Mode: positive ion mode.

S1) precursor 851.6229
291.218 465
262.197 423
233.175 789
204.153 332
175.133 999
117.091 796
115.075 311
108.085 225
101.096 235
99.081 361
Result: Small ions: 115.075 C6H11O2+, 99.081 C6H11O+. Formula: undetermined. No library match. tR 9.2 min.

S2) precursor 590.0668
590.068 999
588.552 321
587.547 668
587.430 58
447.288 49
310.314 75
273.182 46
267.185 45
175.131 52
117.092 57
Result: Reads as inorganic or metal-containing ion. tR 9.2 min.

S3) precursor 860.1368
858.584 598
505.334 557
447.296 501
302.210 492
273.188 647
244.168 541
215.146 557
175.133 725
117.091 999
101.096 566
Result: Small ions: 101.096 C6H13O+. Formula: undetermined. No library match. tR 9.2 min.

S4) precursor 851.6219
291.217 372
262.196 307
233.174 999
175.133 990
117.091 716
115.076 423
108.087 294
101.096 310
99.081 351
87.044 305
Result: Small ions: 115.076 C6H11O2+, 101.096 C6H13O+, 87.044 C4H7O2+. Formula: undetermined. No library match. tR 9.2 min.

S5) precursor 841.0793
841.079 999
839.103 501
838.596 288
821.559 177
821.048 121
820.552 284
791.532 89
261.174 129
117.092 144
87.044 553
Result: Small ions: 117.092 C6H13O2+, 87.044 C4H7O2+. Formula: undetermined. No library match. tR 9.2 min.

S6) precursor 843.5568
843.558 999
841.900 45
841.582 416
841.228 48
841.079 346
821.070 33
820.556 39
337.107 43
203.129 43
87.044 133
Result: Small ions: 87.044 C4H7O2+. Formula: undetermined. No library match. tR 9.2 min.

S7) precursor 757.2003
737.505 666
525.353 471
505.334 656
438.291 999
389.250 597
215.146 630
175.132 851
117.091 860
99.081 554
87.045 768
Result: Small ions: 117.091 C6H13O2+, 99.081 C6H11O+, 87.045 C4H7O2+. Formula: undetermined. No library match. tR 9.2 min.

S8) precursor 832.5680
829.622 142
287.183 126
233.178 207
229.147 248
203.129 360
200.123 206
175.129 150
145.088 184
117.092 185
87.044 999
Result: Small ions: 87.044 C4H7O2+. Formula: undetermined. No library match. tR 9.2 min.

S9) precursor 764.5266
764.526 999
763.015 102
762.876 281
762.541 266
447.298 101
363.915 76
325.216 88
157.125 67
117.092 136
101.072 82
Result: Best ion formula, uncertain: C43H75NO8P+. This scan alone may not settle the call. tR 9.2 min.

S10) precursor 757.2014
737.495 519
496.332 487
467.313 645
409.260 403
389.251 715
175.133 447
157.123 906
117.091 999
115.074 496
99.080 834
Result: Small ions: 157.123 C9H17O2+, 117.091 C6H13O2+. Formula: undetermined. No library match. tR 9.2 min.

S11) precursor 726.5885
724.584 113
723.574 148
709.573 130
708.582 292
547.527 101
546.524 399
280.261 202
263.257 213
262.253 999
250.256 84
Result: Ion C42H80NO8+, likely [M+H]+ of C42H79NO8; structure open. Class: Sphingolipids. This scan alone may not settle the call. tR 9.3 min.
Assigned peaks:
262.253 C18H32N+
546.524 C36H68NO2+

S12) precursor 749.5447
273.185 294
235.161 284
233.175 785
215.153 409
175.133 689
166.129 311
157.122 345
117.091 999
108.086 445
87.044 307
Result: Small ions: 117.091 C6H13O2+, 87.044 C4H7O2+. Formula: undetermined. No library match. tR 9.3 min.

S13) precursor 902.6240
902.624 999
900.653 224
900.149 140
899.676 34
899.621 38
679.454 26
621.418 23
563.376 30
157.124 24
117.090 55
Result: Formula: undetermined. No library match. tR 9.3 min.

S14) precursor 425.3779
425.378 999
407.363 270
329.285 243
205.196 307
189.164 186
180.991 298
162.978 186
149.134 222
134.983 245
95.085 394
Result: Composition C30H49O+; not identified further. tR 9.3 min.

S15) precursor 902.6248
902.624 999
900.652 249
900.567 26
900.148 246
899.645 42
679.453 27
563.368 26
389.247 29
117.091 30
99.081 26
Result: Small ions: 117.091 C6H13O2+, 99.081 C6H11O+. Formula: undetermined. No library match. tR 9.3 min.

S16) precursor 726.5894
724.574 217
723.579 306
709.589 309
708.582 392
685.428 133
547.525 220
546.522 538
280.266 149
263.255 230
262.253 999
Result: Tentatively the lipid HexCer 36:2;O2 (C42H79NO8, [M+H]+). tR 9.3 min.
Assigned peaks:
262.253 C18H32N+
546.522 C36H68NO2+
709.589 C42H79NO7+•

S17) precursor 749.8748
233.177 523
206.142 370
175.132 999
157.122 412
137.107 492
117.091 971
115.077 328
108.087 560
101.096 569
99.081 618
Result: Small ions: 137.107 C8H13N2+, 101.096 C6H13O+, 99.081 C6H11O+. Formula: undetermined. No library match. tR 9.3 min.

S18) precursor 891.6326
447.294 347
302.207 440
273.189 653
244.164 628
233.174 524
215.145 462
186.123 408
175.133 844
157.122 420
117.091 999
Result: Small ions: 157.122 C9H17O2+. Formula: undetermined. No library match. tR 9.3 min.

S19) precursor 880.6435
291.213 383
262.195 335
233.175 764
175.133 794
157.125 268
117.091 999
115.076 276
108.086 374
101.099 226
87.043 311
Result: Small ions: 117.091 C6H13O2+, 115.076 C6H11O2+, 87.043 C4H7O2+. Formula: undetermined. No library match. tR 9.3 min.

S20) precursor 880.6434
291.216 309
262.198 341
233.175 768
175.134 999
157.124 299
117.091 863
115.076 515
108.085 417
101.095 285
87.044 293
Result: Small ions: 117.091 C6H13O2+, 115.076 C6H11O2+, 87.044 C4H7O2+. Formula: undetermined. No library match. tR 9.3 min.

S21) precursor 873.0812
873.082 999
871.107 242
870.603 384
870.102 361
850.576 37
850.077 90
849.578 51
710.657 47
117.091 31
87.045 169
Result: Small ions: 117.091 C6H13O2+. Formula: undetermined. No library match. tR 9.4 min.

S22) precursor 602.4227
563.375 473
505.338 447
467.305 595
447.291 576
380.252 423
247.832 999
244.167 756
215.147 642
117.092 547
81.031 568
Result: Small ions: 117.092 C6H13O2+. Formula: undetermined. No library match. tR 9.4 min.

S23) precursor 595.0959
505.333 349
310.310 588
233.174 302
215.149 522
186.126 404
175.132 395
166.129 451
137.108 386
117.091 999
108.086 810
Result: Small ions: 137.108 C8H13N2+. Formula: undetermined. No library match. tR 9.4 min.

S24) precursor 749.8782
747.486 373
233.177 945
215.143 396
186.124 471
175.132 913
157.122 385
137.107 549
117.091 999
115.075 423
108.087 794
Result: Small ions: 157.122 C9H17O2+, 137.107 C8H13N2+. Formula: undetermined. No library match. tR 9.4 min.

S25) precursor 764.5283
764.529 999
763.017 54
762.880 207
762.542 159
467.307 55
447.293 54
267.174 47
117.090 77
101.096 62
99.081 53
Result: Small ions: 99.081 C6H11O+. Formula: undetermined. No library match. tR 9.4 min.

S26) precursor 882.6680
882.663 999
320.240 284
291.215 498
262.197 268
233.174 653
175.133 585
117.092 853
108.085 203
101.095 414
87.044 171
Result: Small ions: 87.044 C4H7O2+. Formula: undetermined. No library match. tR 9.4 min.

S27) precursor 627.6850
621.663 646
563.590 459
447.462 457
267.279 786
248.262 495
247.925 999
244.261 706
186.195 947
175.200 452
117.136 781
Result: Formula: undetermined. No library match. tR 9.6 min.

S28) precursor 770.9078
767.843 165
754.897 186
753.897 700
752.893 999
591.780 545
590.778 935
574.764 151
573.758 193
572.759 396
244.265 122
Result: Formula: undetermined. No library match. tR 9.6 min.

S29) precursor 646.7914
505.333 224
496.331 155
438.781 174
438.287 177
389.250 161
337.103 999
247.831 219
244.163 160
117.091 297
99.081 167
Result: Small ions: 99.081 C6H11O+. Formula: undetermined. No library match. tR 9.7 min.

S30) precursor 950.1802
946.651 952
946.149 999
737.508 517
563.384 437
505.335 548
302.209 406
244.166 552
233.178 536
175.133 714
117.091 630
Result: Small ions: 117.091 C6H13O2+. Formula: undetermined. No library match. tR 9.7 min.

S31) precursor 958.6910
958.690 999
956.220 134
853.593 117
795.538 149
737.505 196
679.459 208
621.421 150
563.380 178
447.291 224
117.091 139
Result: Formula: undetermined. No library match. tR 9.8 min.

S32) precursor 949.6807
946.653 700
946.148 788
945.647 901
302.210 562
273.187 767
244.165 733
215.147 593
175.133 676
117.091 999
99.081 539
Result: Small ions: 117.091 C6H13O2+. Formula: undetermined. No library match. tR 9.8 min.

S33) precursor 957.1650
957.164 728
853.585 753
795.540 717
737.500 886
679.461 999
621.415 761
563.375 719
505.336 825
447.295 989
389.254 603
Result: Formula: undetermined. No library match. tR 9.8 min.

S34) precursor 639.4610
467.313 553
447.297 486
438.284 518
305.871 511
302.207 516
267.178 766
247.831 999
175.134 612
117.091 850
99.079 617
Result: Small ions: 117.091 C6H13O2+. Formula: undetermined. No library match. tR 9.8 min.

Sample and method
Source: Homo sapiens
Acquired on: maXis
Sample metadata: material: feces
Title: Danone fermentation study
